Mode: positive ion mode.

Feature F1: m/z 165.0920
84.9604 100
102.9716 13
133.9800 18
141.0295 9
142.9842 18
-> Ion C10H13O2+, likely [M+H]+ of C10H12O2; structure open. Much of the strong signal is not assigned to this ion. Eluted at 1.5 min.

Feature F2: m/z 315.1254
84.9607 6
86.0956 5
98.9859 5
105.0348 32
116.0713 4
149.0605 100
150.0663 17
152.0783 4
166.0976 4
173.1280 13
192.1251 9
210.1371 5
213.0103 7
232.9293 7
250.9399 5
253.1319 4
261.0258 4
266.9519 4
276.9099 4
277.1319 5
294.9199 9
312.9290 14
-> Likely Diethylene glycol dibenzoate, O=C(OCCOCCOC(=O)c1ccccc1)c1ccccc1 or a close isomer (C18H18O5, [M+H]+). Confidence 0.83. Eluted at 1.7 min.
Ranked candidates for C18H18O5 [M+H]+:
  Diethylene glycol dibenzoate, O=C(OCCOCCOC(=O)c1ccccc1)c1ccccc1: 42%
  something else: 58%
Annotated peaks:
  105.0348: C7H5O+
  149.0605: C9H9O2+ loss of C9H10O3

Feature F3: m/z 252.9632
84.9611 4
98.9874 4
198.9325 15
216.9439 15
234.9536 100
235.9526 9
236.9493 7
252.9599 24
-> Likely inorganic or metal-containing ion. Confidence 0.80. Eluted at 1.8 min.

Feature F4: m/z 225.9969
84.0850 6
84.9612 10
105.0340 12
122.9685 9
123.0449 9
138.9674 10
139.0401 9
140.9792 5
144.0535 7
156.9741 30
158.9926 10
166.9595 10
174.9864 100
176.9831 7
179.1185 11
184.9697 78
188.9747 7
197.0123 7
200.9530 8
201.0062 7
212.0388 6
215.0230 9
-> Likely inorganic or metal-containing ion. Confidence 0.80. Eluted at 1.8 min.

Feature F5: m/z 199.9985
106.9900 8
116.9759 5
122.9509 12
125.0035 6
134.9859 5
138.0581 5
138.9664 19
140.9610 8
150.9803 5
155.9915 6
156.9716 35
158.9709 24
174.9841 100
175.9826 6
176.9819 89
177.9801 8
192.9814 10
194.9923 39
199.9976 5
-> Likely inorganic or metal-containing ion. Confidence 0.80. Eluted at 1.9 min.

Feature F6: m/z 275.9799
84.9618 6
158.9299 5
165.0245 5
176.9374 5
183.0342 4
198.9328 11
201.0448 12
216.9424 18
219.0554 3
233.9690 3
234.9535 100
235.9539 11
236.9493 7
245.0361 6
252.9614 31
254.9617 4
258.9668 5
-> Likely inorganic or metal-containing ion. Confidence 0.80. Eluted at 1.9 min.

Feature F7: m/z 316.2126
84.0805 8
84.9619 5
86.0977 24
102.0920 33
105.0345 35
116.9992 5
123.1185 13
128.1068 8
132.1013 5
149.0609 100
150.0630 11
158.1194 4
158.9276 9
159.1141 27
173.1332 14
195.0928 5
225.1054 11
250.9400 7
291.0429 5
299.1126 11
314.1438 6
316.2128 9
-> Best ion formula, uncertain: C16H30NO5+. A better scan would help confirm this. Confidence 0.73. Eluted at 2.3 min.
Ranked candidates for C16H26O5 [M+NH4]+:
  CCCCCC(=O)CCC1C(O)CC(=O)C1CCC(=O)O: 6%
  13,14-dihydro-15-keto-tetranor Prostaglandin D2, CCCCCC(=O)CCC1C(=O)CC(O)C1CCC(=O)O: 4%
  something else: 90%
Annotated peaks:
  84.0805: C5H10N+
  86.0977: C5H12N+
  102.0920: C5H12NO+
  105.0345: C7H5O+
  123.1185: C9H15+ loss of C7H15NO5
  128.1068: C7H14NO+ loss of C9H16O4
  149.0609: C9H9O2+ loss of C7H21NO3
  158.1194: C8H16NO2+ loss of C8H14O3
  173.1332: C13H17+ loss of C3H13NO5
  316.2128: C16H30NO5+ (precursor)

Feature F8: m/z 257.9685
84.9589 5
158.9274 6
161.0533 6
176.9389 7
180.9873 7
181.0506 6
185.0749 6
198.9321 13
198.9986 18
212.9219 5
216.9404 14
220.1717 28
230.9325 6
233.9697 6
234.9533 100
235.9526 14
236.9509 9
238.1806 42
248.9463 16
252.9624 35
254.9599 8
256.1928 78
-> Likely inorganic or metal-containing ion. A better scan would help confirm this. Confidence 0.75. Eluted at 2.3 min.

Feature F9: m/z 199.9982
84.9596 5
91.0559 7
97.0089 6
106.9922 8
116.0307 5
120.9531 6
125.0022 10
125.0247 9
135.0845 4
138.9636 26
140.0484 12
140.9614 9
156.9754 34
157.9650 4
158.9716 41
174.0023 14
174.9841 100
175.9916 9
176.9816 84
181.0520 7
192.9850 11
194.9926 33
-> Likely inorganic or metal-containing ion. Confidence 0.80. Eluted at 2.4 min.

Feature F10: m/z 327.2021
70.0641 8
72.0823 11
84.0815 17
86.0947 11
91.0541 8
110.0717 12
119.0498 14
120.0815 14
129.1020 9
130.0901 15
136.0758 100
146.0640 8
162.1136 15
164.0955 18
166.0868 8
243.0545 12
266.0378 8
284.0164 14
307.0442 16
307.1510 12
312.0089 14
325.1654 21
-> By mass alone: 120.0815 C8H10N+, 84.0815 C5H10N+, 72.0823 C4H10N+. Often a marker: 84.0815 (lysine or pipecolate immonium); isomers are possible. Formula: undetermined. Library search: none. Eluted at 2.6 min.

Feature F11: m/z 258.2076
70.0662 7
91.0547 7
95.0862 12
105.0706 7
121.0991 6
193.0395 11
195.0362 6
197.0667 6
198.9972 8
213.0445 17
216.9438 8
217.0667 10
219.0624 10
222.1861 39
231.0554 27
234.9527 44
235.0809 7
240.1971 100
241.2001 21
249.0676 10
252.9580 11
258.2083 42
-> Ion C14H28NO3+, likely [M+H]+ of C14H27NO3; structure open. A better scan would help confirm this. Confidence 0.73. Eluted at 3.0 min.
Annotated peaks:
  70.0662: C4H8N+ loss of C10H20O3
  91.0547: C7H7+ loss of C7H21NO3
  95.0862: C7H11+ loss of C7H17NO3
  105.0706: C8H9+ loss of C6H19NO3
  222.1861: C14H24NO+ loss of 2 H2O
  240.1971: C14H26NO2+ loss of H2O
  258.2083: C14H28NO3+ (precursor)

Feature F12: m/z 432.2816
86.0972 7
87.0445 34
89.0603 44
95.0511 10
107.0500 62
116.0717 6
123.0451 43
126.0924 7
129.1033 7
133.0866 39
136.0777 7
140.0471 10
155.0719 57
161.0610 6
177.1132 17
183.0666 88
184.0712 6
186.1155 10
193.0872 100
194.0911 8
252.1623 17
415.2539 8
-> Likely Nonaethylene glycol, OCCOCCOCCOCCOCCOCCOCCOCCOCCO (C18H38O10, [M+NH4]+). Confidence 0.89. Eluted at 3.0 min.
Ranked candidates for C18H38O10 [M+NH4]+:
  Nonaethylene glycol, OCCOCCOCCOCCOCCOCCOCCOCCOCCO: 89%
  something else: 11%
Annotated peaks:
  87.0445: C4H7O2+
  89.0603: C4H9O2+
  95.0511: C6H7O+
  107.0500: C7H7O+
  123.0451: C7H7O2+
  133.0866: C6H13O3+
  140.0471: C7H8O3+•
  155.0719: C8H11O3+
  161.0610: C10H9O2+
  177.1132: C8H17O4+
  183.0666: C9H11O4+
  193.0872: C11H13O3+
  415.2539: C18H39O10+ loss of NH3

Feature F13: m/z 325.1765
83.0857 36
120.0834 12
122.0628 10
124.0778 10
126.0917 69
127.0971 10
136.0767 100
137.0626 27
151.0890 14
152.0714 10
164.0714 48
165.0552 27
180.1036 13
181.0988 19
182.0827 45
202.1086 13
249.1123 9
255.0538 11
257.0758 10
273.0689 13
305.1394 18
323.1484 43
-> Best ion formula, uncertain: C16H25N2O5+. This spectrum alone may not be enough to confirm it. Confidence 0.72. Eluted at 3.2 min.
Annotated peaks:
  83.0857: C6H11+
  124.0778: C7H10NO+
  126.0917: C7H12NO+ loss of C9H13NO4
  136.0767: C8H10NO+ loss of C8H15NO4
  151.0890: C8H11N2O+ loss of C8H14O4
  152.0714: C8H10NO2+ loss of C8H15NO3
  164.0714: C9H10NO2+ loss of C7H15NO3
  165.0552: C9H9O3+ loss of C7H16N2O2
  180.1036: C10H14NO2+ loss of C6H11NO3
  181.0988: C9H13N2O2+ loss of C7H12O3
  182.0827: C9H12NO3+ loss of C7H13NO2
  202.1086: C9H16NO4+ loss of C7H9NO
  249.1123: C14H17O4+ loss of C2H8N2O

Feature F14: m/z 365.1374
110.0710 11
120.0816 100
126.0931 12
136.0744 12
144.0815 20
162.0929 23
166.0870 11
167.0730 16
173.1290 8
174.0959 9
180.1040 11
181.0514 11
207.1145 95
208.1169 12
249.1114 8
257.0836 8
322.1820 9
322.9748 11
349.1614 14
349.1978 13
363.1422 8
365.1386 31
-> By mass alone: 144.0815 C10H10N+, 126.0931 C7H12NO+, 120.0816 C8H10N+. Often a marker: 120.0816 (phenylalanine immonium); isomers are possible. Formula: undetermined. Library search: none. Eluted at 3.3 min.

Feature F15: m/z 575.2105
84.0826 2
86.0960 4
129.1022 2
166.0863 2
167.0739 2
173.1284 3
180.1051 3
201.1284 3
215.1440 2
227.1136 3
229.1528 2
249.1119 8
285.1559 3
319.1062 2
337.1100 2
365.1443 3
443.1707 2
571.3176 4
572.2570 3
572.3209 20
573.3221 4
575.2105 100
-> Neutral losses: C5H8O4 to 443.1707. By mass alone: 86.0960 C5H12N+, 84.0826 C5H10N+. Often a marker: 86.0960 (leucine or isoleucine immonium); isomers are possible. Formula: undetermined. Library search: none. Eluted at 3.3 min.

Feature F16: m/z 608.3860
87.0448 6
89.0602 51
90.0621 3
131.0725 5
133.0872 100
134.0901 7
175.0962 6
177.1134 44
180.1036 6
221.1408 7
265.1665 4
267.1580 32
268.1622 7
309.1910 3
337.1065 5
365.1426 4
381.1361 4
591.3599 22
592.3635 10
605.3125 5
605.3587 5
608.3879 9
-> Likely HO-PEG13-OH, OCCOCCOCCOCCOCCOCCOCCOCCOCCOCCOCCOCCOCCO (C26H54O14, [M+NH4]+). Confidence 0.71. Eluted at 3.4 min.
Ranked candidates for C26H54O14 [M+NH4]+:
  HO-PEG13-OH, OCCOCCOCCOCCOCCOCCOCCOCCOCCOCCOCCOCCOCCO: 71%
  something else: 29%
Annotated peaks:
  87.0448: C4H7O2+
  89.0602: C4H9O2+
  131.0725: C6H11O3+
  133.0872: C6H13O3+
  177.1134: C8H17O4+
  180.1036: C10H14NO2+
  221.1408: C10H21O5+
  591.3599: C26H55O14+ loss of NH3
  608.3879: C26H58NO14+ (precursor)

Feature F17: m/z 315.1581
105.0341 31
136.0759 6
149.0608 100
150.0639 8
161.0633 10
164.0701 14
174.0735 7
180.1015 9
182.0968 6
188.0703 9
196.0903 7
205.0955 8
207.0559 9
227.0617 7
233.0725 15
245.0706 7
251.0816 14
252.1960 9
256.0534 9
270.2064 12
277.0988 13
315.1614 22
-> Best ion formula, uncertain: C17H24NaO4+. Confidence 0.50. Eluted at 3.4 min.
Ranked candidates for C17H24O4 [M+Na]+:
  2-octanoyloxyethyl benzoate, CCCCCCCC(=O)OCCOC(=O)c1ccccc1: 18%
  2-(2-ethylhexanoyloxy)ethyl benzoate, CCCCC(CC)C(=O)OCCOC(=O)c1ccccc1: 6%
  something else: 76%
Annotated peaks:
  105.0341: C7H5O+
  149.0608: C9H9O2+ loss of C8H15NaO2
  315.1614: C17H24NaO4+ (precursor)

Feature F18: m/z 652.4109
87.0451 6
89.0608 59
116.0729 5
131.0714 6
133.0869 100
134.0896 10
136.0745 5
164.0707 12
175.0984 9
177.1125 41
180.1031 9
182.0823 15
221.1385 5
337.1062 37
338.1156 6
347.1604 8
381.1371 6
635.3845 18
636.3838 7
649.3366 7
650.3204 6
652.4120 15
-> [M+NH4]+ of C28H58O15; best candidate, uncertain: HO-PEG14-OH, OCCOCCOCCOCCOCCOCCOCCOCCOCCOCCOCCOCCOCCOCCO. Confidence 0.57. Eluted at 3.5 min.
Ranked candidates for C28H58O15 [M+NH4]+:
  HO-PEG14-OH, OCCOCCOCCOCCOCCOCCOCCOCCOCCOCCOCCOCCOCCOCCO: 57%
  something else: 43%
Annotated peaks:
  87.0451: C4H7O2+
  89.0608: C4H9O2+
  131.0714: C6H11O3+
  133.0869: C6H13O3+
  164.0707: C9H10NO2+
  175.0984: C8H15O4+
  177.1125: C8H17O4+
  180.1031: C10H14NO2+
  182.0823: C9H12NO3+
  221.1385: C10H21O5+
  635.3845: C28H59O15+ loss of NH3
  636.3838: C27H58NO15+ loss of CH4
  652.4120: C28H62NO15+ (precursor)

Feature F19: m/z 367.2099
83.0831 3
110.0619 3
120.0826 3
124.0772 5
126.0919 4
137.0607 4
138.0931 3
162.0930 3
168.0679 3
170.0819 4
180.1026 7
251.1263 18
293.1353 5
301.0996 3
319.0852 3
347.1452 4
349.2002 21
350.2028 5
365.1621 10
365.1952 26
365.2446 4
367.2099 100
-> Neutral losses: H2O to 349.2002. By mass alone: 138.0931 C8H12NO+, 120.0826 C8H10N+, 110.0619 C6H8NO+. Candidate ion formulas, none certain: C15H31N2O8+ 0.30. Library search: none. Eluted at 3.8 min.

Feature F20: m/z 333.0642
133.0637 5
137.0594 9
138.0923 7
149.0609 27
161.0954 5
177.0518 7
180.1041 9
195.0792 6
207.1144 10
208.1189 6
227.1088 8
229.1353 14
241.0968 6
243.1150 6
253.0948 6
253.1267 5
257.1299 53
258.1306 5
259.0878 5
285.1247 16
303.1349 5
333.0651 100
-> Best ion formula, uncertain: C12H14N4NaO4S+. A better scan would help confirm this. Eluted at 3.8 min.

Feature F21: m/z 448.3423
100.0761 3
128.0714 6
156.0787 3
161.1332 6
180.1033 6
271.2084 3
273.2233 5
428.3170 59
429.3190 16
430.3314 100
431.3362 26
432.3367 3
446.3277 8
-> Ion formula C27H46NO4+; adduct and structure open. Eluted at 4.2 min.

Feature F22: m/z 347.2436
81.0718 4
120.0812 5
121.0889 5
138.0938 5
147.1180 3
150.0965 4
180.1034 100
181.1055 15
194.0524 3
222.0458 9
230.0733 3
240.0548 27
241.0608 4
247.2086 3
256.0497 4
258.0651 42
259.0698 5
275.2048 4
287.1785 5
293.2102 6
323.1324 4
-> Ion formula C18H35O6+; adduct and structure open. A better scan would help confirm this. Much of the strong signal is not assigned to this ion. Eluted at 4.6 min.

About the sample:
Organism: Homo sapiens
MS platform: impact
Preparation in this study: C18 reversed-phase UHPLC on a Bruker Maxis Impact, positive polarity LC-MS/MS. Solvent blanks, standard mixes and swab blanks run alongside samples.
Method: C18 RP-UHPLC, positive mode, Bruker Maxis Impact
Material: Stool
Dataset: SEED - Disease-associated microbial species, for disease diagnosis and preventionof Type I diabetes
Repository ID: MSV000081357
